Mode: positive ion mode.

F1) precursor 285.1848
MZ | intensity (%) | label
105.0698 | 6 | C8H9+
108.0125 | 6 | 
131.0855 | 8 | C10H11+
143.0857 | 8 | C11H11+
145.1012 | 7 | C11H13+
157.1007 | 9 | C12H13+
169.1008 | 14 | C13H13+
171.1159 | 8 | C13H15+
181.9411 | 6 | 
187.1118 | 9 | C13H15O+ (loss of C6H10O)
199.1474 | 8 | C15H19+ (loss of C4H6O2)
211.1475 | 17 | C16H19+ (loss of C3H6O2)
227.1424 | 7 | C16H19O+ (loss of C3H6O)
239.1438 | 6 | C17H19O+ (loss of C2H6O)
239.1797 | 16 | C18H23+ (loss of CH2O2)
249.1650 | 12 | 
257.1917 | 9 | 
267.1728 | 44 | 
285.1842 | 100 | C19H25O2+ (precursor)
Annotation: Composition C19H25O2+; not identified further. Class: Steroids and steroid derivatives. tR 0.6 min.
Possible structures (probability): CC12CCC3C(CC(=O)C4(O)CC(O)CCC34C)C1CCC2=O as [M+H-2H2O]+, p=0.20; CC12CCC(O)CC1=CCC1C2CCC2(C)C(=O)C3OC3C12 as [M+H-H2O]+, p=0.03; something else, p=0.77

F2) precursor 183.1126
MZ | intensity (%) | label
56.9428 | 6 | 
63.9116 | 5 | 
71.9708 | 7 | 
72.9373 | 9 | 
84.9983 | 6 | 
110.0599 | 8 | C6H8NO+ (loss of C3H7NO)
113.9635 | 38 | 
124.0757 | 100 | C7H10NO+ (loss of C2H5NO)
131.9743 | 14 | 
138.0912 | 8 | C8H12NO+ (loss of CH3NO)
166.0858 | 45 | C9H12NO2+ (loss of NH3)
179.0090 | 7 | 
183.1134 | 31 | C9H15N2O2+ (precursor)
Annotation: Composition C9H15N2O2+; not identified further. A better scan would help confirm this. tR 1.3 min.

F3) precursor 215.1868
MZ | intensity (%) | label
70.0654 | 74 | C4H8N+
71.0602 | 6 | C3H7N2+
72.0810 | 25 | C4H10N+
84.0809 | 5 | C5H10N+
84.9597 | 13 | 
86.0600 | 10 | C4H8NO+
98.9789 | 5 | 
116.0703 | 27 | 
127.1225 | 8 | C7H15N2+ (loss of C3H8N2O)
128.1068 | 75 | C7H14NO+ (loss of C3H9N3)
141.1023 | 12 | C7H13N2O+ (loss of C3H10N2)
144.1017 | 26 | 
145.1332 | 12 | C7H17N2O+ (loss of C3H6N2)
170.1289 | 16 | C8H16N3O+ (loss of C2H7N)
176.9383 | 13 | 
198.1600 | 18 | C10H20N3O+ (loss of NH3)
215.1871 | 100 | C10H23N4O+ (precursor)
Annotation: Ion C10H23N4O+, likely [M+H]+ of C10H22N4O; structure open. tR 0.5 min.
Possible structures for C10H22N4O [M+H]+ (probability): 1,2-dimethyl-3-[(4S)-4-(methylamino)-5-oxohexyl]guanidine, CN=C(NC)NCCCC(NC)C(C)=O, p=0.14; something else, p=0.86

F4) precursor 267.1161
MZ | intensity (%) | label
72.0446 | 19 | C3H6NO+
78.0373 | 14 | C2H8NS+
81.0699 | 4 | C6H9+
91.0542 | 57 | C7H7+
95.0857 | 4 | 
102.0372 | 13 | C4H8NS+
114.0369 | 9 | C5H8NS+
120.0476 | 8 | C4H10NOS+
120.0807 | 23 | C8H10N+
131.0636 | 11 | C5H11N2S+
132.0476 | 15 | C5H10NOS+
136.0757 | 4 | 
148.0756 | 17 | C9H10NO+
149.0743 | 53 | C5H13N2OS+
179.0524 | 3 | 
190.0862 | 100 | C11H12NO2+ (loss of C2H7NS)
196.0794 | 5 | C10H14NOS+ (loss of C3H5NO)
267.1169 | 41 | C13H19N2O2S+ (precursor)
Annotation: [M+H]+ of C13H18N2O2S; best candidate, uncertain: 3-[(2-phenylacetyl)amino]-N-(2-sulfanylethyl)propanamide, O=C(CCNC(=O)Cc1ccccc1)NCCS. tR 3.9 min.
Possible structures for C13H18N2O2S [M+H]+ (probability): 3-[(2-phenylacetyl)amino]-N-(2-sulfanylethyl)propanamide, O=C(CCNC(=O)Cc1ccccc1)NCCS, p=0.65; something else, p=0.35

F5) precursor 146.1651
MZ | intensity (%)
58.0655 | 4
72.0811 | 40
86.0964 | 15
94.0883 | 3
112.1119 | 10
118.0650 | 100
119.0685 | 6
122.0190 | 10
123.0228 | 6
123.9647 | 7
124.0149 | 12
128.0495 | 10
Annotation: [M+H]+ of C7H19N3; best candidate, uncertain: spermidine, NCCCCNCCCN. tR 0.9 min.

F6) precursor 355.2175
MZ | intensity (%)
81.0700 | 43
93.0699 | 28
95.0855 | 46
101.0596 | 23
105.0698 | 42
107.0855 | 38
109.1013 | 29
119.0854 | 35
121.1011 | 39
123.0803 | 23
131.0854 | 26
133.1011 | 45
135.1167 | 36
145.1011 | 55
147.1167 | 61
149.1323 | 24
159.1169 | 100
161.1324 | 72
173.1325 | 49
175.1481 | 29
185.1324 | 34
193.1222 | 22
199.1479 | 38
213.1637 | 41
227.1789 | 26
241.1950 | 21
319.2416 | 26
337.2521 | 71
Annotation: Mass differences fit HCl to 319.2416. Small ions: 173.1325 C13H17+, 161.1324 C12H17+, 159.1169 C12H15+, 149.1323 C11H17+, 147.1167 C11H15+, 145.1011 C11H13+, 133.1011 C10H13+, 131.0854 C10H11+, 123.0803 C8H11O+, 119.0854 C9H11+, 109.1013 C8H13+, 107.0855 C8H11+, 105.0698 C8H9+, 101.0596 C5H9O2+, 95.0855 C7H11+, 93.0699 C7H9+, 81.0700 C6H9+. tR 4.6 min.

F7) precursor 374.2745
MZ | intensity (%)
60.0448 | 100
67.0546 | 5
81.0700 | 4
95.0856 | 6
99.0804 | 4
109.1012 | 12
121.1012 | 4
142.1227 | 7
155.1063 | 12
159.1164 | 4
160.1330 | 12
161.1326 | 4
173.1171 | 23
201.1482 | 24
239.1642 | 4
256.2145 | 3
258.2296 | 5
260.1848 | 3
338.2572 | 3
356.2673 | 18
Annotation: Small ions: 173.1171 C9H17O3+, 160.1330 C8H18NO2+, 155.1063 C9H15O2+, 142.1227 C8H16NO+, 109.1012 C8H13+, 95.0856 C7H11+, 60.0448 C2H6NO+. tR 4.7 min.

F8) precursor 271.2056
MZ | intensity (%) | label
79.0541 | 7 | C6H7+
81.0700 | 10 | C6H9+
84.0808 | 6 | 
93.0698 | 7 | C7H9+
95.0855 | 11 | C7H11+
98.0964 | 58 | 
107.0856 | 6 | C8H11+
121.1010 | 10 | 
131.0850 | 5 | C10H11+
133.1010 | 7 | C10H13+
145.1012 | 9 | C11H13+
147.1162 | 8 | C11H15+
157.1010 | 7 | C12H13+
159.1168 | 9 | C12H15+
161.1322 | 5 | C12H17+
171.1170 | 6 | C13H15+
172.1328 | 19 | 
173.1323 | 12 | C13H17+ (loss of C6H10O)
189.1275 | 9 | C13H17O+ (loss of C6H10)
197.1313 | 11 | 
197.1652 | 10 | 
199.1488 | 6 | C15H19+ (loss of C4H8O)
213.1632 | 9 | C16H21+ (loss of C3H6O)
215.1432 | 18 | C15H19O+ (loss of C4H8)
225.1637 | 7 | C17H21+ (loss of C2H6O)
243.2101 | 8 | C18H27+ (loss of CO)
253.1950 | 48 | C19H25+ (loss of H2O)
271.2054 | 100 | C19H27O+ (precursor)
Annotation: Composition C19H27O+; not identified further. tR 3.4 min.

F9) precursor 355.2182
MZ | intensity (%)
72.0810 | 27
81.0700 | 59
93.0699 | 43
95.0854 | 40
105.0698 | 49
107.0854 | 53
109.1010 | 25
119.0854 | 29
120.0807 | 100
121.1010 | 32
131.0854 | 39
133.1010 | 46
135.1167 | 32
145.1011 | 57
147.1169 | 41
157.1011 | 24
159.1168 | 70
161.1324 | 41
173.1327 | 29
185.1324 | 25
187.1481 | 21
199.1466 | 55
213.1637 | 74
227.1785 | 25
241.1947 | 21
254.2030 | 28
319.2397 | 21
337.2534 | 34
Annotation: Small ions: 173.1327 C13H17+, 161.1324 C12H17+, 159.1168 C12H15+, 157.1011 C12H13+, 147.1169 C11H15+, 145.1011 C11H13+, 133.1010 C10H13+, 131.0854 C10H11+, 120.0807 C8H10N+, 119.0854 C9H11+, 109.1010 C8H13+, 107.0854 C8H11+, 105.0698 C8H9+, 95.0854 C7H11+, 93.0699 C7H9+, 81.0700 C6H9+, 72.0810 C4H10N+. Possible markers: 120.0807 (phenylalanine immonium). Formula candidates: C22H28FN2O+ (90% of fragment height). tR 4.1 min.

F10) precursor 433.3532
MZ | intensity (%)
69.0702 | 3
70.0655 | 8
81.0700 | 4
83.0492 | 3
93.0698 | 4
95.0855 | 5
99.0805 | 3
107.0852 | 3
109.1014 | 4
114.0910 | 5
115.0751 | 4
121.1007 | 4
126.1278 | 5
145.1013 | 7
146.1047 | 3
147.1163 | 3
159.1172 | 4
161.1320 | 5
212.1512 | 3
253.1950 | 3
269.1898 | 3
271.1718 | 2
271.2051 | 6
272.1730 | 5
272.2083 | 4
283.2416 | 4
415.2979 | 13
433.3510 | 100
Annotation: Small ions: 161.1320 C12H17+, 159.1172 C12H15+, 147.1163 C11H15+, 145.1013 C11H13+, 126.1278 C8H16N+, 115.0751 C6H11O2+, 114.0910 C6H12NO+, 109.1014 C8H13+, 107.0852 C8H11+, 99.0805 C6H11O+, 95.0855 C7H11+, 93.0698 C7H9+, 83.0492 C5H7O+, 81.0700 C6H9+, 70.0655 C4H8N+, 69.0702 C5H9+. Possible markers: 70.0655 (proline immonium). tR 4.0 min.

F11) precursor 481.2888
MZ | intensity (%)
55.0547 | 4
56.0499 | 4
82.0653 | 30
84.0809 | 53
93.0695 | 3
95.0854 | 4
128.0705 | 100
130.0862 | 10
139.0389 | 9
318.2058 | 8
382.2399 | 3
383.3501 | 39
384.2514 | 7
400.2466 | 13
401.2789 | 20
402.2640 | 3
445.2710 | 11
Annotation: Small ions: 139.0389 C7H7O3+, 130.0862 C6H12NO2+, 128.0705 C6H10NO2+, 84.0809 C5H10N+, 82.0653 C5H8N+. Possible markers: 84.0809 (lysine or pipecolate immonium). tR 4.3 min.

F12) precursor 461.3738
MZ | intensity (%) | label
72.0811 | 25 | C4H10N+
81.0700 | 7 | C6H9+
95.0857 | 7 | C7H11+
107.0853 | 5 | C8H11+
109.1011 | 6 | C8H13+
121.1013 | 5 | 
126.0914 | 8 | C7H12NO+
133.1015 | 5 | C10H13+
135.1169 | 5 | 
145.1012 | 6 | C11H13+
147.1169 | 6 | C11H15+
159.1168 | 5 | C12H15+
173.1326 | 5 | C13H17+
213.1642 | 5 | C16H21+
253.1955 | 5 | C19H25+
255.2099 | 13 | C19H27+
271.2062 | 6 | C19H27O+
289.2168 | 5 | C19H29O2+
337.1179 | 5 | 
337.2536 | 7 | 
408.3275 | 8 | 
425.2634 | 5 | 
425.3533 | 9 | C28H45N2O+ (loss of 2 H2O)
426.3367 | 18 | C28H44NO2+ (loss of H2O + NH3)
443.2741 | 5 | 
443.3650 | 50 | 
444.3468 | 6 | C28H46NO3+ (loss of NH3)
461.3744 | 100 | C28H49N2O3+ (precursor)
Annotation: Ion C28H49N2O3+, likely [M+H]+ of C28H48N2O3; structure open. tR 4.5 min.
Possible structures for C28H48N2O3 [M+H]+ (probability): CC(=CCC(=O)NCCCCN)C1CCC2C3C(O)CC4CC(O)CCC4(C)C3CCC12C (in silico), p=0.18; something else, p=0.82

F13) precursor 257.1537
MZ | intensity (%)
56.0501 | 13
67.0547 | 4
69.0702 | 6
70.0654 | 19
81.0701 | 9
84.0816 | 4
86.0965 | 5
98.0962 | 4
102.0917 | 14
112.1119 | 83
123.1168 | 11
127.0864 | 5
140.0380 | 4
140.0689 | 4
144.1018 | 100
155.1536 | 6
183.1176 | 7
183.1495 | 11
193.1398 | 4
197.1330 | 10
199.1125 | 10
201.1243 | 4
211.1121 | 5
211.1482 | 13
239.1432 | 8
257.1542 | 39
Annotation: Mass differences fit CH2O2 to 211.1482, C2H4O2 to 197.1330. Small ions: 123.1168 C9H15+, 112.1119 C7H14N+, 81.0701 C6H9+, 70.0654 C4H8N+, 69.0702 C5H9+. Possible markers: 70.0654 (proline immonium). tR 2.7 min.

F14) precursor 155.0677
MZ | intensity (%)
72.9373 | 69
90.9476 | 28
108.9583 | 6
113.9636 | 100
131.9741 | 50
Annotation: Composition C6H12NaO3+; not identified further. This ion alone may not settle the call. Much of the strong signal is not assigned to this ion. tR 1.4 min.

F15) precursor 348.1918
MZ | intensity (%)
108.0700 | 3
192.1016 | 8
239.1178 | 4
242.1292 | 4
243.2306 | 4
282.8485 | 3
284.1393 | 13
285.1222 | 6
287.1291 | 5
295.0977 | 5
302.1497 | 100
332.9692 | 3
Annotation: Mass differences fit C2H6O to 302.1497. Formula candidates: C18H26N3O4+ (59% of fragment height). The first would be C18H25N3O4 as [M+H]+. Under C18H26N3O4+: assigned ions: 302.1497 C16H20N3O3+, 284.1393 C16H18N3O2+, 242.1292 C14H16N3O+, 239.1178 C15H15N2O+, 192.1016 C11H14NO2+. tR 3.2 min.

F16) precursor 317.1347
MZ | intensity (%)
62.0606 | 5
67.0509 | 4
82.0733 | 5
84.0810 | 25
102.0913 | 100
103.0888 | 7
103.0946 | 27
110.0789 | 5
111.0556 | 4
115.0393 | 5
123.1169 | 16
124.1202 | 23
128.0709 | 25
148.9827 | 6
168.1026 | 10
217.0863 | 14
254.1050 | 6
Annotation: Small ions: 128.0709 C6H10NO2+, 123.1169 C9H15+, 115.0393 C5H7O3+, 102.0913 C5H12NO+, 84.0810 C5H10N+. Possible markers: 84.0810 (lysine or pipecolate immonium). Formula candidates: C13H21N2O7+ (50% of fragment height). tR 2.1 min.

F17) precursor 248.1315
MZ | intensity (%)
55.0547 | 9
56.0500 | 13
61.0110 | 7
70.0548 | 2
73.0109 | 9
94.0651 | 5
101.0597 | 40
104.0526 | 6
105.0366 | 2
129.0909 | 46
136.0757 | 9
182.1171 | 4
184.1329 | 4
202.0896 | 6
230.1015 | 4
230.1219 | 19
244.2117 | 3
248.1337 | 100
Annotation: Mass differences fit H2O to 230.1219, C2H6O to 202.0896. Small ions: 129.0909 C7H13O2+, 101.0597 C5H9O2+, 56.0500 C3H6N+, 55.0547 C4H7+. tR 0.7 min.

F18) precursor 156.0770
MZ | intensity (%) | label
58.0653 | 3 | 
69.0702 | 20 | C5H9+ (loss of CHN3O2)
72.9373 | 7 | 
82.0652 | 3 | 
83.0606 | 3 | 
83.0856 | 4 | 
90.9480 | 5 | 
93.0699 | 3 | 
95.0605 | 6 | C5H7N2+ (loss of CH3NO2)
95.0856 | 21 | 
96.0806 | 4 | 
97.0648 | 18 | 
98.0965 | 3 | 
110.0713 | 100 | C5H8N3+ (loss of CH2O2)
110.0963 | 13 | 
111.0807 | 5 | 
113.9636 | 6 | 
114.9663 | 8 | 
126.0917 | 13 | 
138.0911 | 21 | 
139.0754 | 12 | 
156.0766 | 20 | C6H10N3O2+ (precursor)
Annotation: Best ion formula, uncertain: C6H10N3O2+. tR 2.2 min.
Possible structures for C6H9N3O2 [M+H]+ (probability): histidine, NC(Cc1c[nH]cn1)C(=O)O, p=0.28; something else, p=0.72

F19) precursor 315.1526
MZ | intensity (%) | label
72.8911 | 5 | 
84.0809 | 11 | C5H10N+
122.0713 | 17 | 
265.1152 | 8 | 
283.1263 | 100 | C17H19N2S+ (loss of CH4O)
315.1506 | 89 | C18H23N2OS+ (precursor)
Annotation: Best ion formula, uncertain: C18H23N2OS+. tR 0.5 min.

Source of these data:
Source given for the study: environmental samples
MS platform: Q Exactive
Method: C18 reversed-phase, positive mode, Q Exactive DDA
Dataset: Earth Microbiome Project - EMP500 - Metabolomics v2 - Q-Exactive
